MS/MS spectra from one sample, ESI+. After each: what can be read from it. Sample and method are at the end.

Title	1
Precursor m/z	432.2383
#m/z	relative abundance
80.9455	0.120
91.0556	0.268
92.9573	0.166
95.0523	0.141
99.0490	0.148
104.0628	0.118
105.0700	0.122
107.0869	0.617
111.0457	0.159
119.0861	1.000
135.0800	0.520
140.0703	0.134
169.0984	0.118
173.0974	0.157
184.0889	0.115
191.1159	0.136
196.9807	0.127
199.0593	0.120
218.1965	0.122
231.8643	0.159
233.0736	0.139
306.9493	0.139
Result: Tentative composition C24H34NO6+. Another ion of the same compound would help confirm this. RT 5.6 min.

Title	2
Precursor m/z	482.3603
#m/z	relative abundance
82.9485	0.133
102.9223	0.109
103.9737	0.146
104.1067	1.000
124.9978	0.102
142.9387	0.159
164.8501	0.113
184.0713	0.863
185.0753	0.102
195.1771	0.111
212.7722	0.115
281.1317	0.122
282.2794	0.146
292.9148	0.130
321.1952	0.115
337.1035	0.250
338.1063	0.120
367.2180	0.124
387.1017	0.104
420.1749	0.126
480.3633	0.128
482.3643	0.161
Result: Fragments with one fitting formula: 104.1067 C5H14NO+. No confident formula. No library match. RT 6.6 min.

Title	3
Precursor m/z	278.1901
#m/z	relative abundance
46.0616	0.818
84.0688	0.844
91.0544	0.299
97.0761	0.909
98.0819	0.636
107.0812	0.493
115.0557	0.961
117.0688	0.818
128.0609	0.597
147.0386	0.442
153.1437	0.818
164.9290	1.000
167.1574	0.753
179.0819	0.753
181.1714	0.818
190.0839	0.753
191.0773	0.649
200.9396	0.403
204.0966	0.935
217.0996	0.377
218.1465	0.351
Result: Tentative composition C20H24N+. Much of the strong signal is not assigned to this ion. RT 6.1 min.

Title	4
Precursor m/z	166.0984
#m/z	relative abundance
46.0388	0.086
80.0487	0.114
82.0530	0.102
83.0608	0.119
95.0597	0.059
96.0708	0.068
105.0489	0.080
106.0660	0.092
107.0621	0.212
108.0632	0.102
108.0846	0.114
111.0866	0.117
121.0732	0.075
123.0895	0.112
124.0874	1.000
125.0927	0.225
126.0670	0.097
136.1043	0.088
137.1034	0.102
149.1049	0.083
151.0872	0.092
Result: Neutral losses: C2H2O to 124.0874. Fragments with one fitting formula: 106.0660 C7H8N+, 83.0608 C4H7N2+. No confident formula. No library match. RT 12.6 min.

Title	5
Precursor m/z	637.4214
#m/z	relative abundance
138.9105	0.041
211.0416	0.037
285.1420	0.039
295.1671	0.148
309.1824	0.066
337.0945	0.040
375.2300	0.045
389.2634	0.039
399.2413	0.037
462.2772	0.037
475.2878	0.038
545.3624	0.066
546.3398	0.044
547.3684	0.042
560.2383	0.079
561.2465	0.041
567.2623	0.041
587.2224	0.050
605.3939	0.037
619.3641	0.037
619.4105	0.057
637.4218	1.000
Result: Neutral losses: H2O to 619.4105, CH4O to 605.3939. No confident formula. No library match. RT 7.9 min.

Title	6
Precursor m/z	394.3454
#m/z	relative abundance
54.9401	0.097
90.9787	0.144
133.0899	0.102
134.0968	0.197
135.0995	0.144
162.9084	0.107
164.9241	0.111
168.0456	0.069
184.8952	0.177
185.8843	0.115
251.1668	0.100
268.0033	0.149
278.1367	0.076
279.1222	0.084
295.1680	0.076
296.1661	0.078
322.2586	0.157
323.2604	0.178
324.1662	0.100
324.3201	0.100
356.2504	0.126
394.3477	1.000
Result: Tentatively DODPA, CC(C)(C)CC(C)(C)c1ccc(Nc2ccc(C(C)(C)CC(C)(C)C)cc2)cc1 or a related isomer (C28H43N, [M+H]+). RT 9.7 min.

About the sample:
Organism or sample type: Porites
Instrument: maXis
Study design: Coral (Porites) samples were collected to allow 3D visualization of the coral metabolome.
This injection: material: coral tissue
Data set: 3D Coral Metabolomics
